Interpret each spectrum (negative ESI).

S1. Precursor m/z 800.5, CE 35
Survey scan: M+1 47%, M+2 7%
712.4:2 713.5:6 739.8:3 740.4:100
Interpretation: Tentative composition C43H79NO10P-. The call may need more than this one scan. Observed at 82.2 min.

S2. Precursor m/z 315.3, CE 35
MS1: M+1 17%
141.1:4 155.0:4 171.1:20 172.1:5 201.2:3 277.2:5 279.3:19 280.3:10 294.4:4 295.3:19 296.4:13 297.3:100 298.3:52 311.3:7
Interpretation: Tentative composition C18H35O4-. The call may need more than this one scan. Observed at 81.4 min.

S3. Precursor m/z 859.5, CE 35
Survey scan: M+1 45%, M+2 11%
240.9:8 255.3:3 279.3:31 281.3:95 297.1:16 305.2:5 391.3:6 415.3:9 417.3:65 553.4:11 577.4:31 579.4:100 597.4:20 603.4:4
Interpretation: Tentative composition C45H80O13P-. The call may need more than this one scan. (p = 0.84). Observed at 81.4 min.

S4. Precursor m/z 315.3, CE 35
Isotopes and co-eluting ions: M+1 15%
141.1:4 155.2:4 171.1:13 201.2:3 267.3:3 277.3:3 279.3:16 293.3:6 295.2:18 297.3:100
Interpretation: Tentative composition C18H35O4-. The call may need more than this one scan. Observed at 81.2 min.

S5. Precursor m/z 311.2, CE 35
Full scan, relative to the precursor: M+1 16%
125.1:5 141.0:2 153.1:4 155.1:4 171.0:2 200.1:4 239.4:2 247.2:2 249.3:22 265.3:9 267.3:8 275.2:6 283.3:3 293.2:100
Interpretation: Tentative composition C18H31O4-. The call may need more than this one scan. Observed at 82.5 min.

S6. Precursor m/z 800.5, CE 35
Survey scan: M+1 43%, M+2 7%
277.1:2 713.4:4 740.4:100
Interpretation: Tentative composition C43H79NO10P-. The call may need more than this one scan. Observed at 82.3 min.

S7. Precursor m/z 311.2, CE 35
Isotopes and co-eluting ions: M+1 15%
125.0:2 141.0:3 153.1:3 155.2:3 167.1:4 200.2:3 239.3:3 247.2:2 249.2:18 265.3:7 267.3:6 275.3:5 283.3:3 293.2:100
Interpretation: Tentative composition C18H31O4-. The call may need more than this one scan. Observed at 82.9 min.

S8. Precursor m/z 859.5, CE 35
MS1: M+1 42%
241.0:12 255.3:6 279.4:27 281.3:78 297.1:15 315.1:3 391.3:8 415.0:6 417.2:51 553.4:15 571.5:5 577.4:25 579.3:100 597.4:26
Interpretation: Tentative composition C45H80O13P-. The call may need more than this one scan. (p = 0.78). Observed at 83.2 min.

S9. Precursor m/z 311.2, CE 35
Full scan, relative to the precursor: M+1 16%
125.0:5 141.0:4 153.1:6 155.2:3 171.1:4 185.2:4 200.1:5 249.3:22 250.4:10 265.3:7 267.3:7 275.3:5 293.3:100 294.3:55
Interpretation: Tentative composition C18H31O4-. The call may need more than this one scan. Observed at 82.5 min.

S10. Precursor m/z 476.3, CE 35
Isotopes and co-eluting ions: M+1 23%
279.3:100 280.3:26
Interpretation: Tentative composition C23H43NO7P-. The call may need more than this one scan. Observed at 81.2 min.

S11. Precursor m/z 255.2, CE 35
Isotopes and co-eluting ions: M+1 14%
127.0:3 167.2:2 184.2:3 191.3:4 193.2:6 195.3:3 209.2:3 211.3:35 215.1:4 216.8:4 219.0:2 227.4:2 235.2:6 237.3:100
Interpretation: Tentative composition C16H31O2-. The call may need more than this one scan. Observed at 83.5 min.

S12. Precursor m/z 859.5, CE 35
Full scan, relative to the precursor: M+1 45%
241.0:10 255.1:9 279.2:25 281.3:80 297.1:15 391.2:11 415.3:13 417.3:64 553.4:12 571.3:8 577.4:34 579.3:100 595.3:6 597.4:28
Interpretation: Tentative composition C45H80O13P-. The call may need more than this one scan. (p = 0.77). Observed at 82.2 min.

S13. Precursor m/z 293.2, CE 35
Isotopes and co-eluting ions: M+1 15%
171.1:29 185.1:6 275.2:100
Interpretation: Tentative composition C18H29O3-. The call may need more than this one scan. Observed at 82.9 min.

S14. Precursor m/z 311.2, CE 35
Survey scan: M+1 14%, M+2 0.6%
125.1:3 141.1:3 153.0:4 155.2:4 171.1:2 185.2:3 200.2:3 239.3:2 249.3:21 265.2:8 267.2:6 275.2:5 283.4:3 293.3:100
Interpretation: Tentative composition C18H31O4-. The call may need more than this one scan. Observed at 82.5 min.

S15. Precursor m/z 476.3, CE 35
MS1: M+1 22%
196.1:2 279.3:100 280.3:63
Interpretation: Tentative composition C23H43NO7P-. The call may need more than this one scan. Observed at 81.2 min.

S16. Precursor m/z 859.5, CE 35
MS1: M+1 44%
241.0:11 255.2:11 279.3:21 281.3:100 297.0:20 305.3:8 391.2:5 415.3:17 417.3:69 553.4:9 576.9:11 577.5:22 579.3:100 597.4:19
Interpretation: Tentative composition C45H80O13P-. The call may need more than this one scan. Observed at 82.7 min.

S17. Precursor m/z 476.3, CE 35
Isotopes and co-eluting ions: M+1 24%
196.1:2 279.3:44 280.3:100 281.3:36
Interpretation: Tentative composition C23H43NO7P-. The call may need more than this one scan. (p = 0.79). Observed at 81.0 min.

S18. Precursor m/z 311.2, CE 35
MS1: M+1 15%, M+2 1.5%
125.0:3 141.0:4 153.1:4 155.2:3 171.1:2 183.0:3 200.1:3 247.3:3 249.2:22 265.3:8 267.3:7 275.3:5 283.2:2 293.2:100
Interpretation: Tentative composition C18H31O4-. The call may need more than this one scan. Observed at 82.4 min.

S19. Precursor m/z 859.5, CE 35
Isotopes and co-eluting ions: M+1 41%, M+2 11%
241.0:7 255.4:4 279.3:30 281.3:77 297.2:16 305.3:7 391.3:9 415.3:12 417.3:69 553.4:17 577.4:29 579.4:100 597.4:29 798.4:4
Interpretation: Tentative composition C45H80O13P-. The call may need more than this one scan. (p = 0.82). Observed at 83.1 min.

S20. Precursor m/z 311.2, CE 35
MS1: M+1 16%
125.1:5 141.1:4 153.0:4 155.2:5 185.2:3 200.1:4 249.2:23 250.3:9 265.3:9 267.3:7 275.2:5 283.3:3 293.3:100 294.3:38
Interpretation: Tentative composition C18H31O4-. The call may need more than this one scan. Observed at 82.5 min.

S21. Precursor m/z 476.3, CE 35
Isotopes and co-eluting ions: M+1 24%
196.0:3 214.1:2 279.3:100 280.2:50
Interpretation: Tentative composition C23H43NO7P-. This scan alone may not settle the call. Observed at 80.9 min.

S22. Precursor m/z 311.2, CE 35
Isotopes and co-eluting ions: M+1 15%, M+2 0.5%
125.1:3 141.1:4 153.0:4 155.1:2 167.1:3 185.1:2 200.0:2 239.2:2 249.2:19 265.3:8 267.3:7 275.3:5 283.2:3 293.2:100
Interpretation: Tentative composition C18H31O4-. The call may need more than this one scan. Observed at 82.8 min.

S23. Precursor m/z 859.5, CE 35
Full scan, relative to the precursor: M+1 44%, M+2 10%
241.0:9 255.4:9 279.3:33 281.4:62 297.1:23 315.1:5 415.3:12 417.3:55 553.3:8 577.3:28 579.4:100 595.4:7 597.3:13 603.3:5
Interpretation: Tentative composition C45H80O13P-. The call may need more than this one scan. (p = 0.83). Observed at 83.6 min.

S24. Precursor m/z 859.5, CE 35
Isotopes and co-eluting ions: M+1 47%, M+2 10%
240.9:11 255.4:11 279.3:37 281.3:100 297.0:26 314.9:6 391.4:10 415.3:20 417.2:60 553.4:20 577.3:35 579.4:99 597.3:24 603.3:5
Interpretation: Tentative composition C45H80O13P-. The call may need more than this one scan. (p = 0.82). Observed at 82.2 min.

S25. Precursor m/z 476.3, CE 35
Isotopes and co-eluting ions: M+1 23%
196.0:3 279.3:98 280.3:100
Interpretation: Tentative composition C23H43NO7P-. The call may need more than this one scan. Observed at 81.3 min.

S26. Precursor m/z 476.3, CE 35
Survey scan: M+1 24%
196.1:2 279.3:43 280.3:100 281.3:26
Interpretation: Tentative composition C23H43NO7P-. The call may need more than this one scan. Observed at 81.0 min.

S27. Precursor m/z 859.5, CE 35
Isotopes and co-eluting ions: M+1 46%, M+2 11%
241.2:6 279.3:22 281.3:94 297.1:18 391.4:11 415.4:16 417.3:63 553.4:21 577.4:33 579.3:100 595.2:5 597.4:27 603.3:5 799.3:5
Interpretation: Tentative composition C45H80O13P-. The call may need more than this one scan. (p = 0.82). Observed at 82.6 min.

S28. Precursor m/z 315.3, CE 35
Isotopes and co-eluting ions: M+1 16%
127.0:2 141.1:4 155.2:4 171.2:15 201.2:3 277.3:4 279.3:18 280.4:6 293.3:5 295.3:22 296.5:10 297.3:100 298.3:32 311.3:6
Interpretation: Tentative composition C18H35O4-. The call may need more than this one scan. Observed at 81.5 min.

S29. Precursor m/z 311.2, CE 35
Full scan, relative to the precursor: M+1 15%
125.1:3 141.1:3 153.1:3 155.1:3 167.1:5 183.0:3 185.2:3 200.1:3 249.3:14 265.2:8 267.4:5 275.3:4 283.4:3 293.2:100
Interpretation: Tentative composition C18H31O4-. The call may need more than this one scan. Observed at 82.9 min.

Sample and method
Listed for the study as a whole: food metagenome, blank sample
MS platform: LTQ-FT (Thermo Fisher Scientific)
Sample metadata: organism: food metagenome; food: Bread
Study: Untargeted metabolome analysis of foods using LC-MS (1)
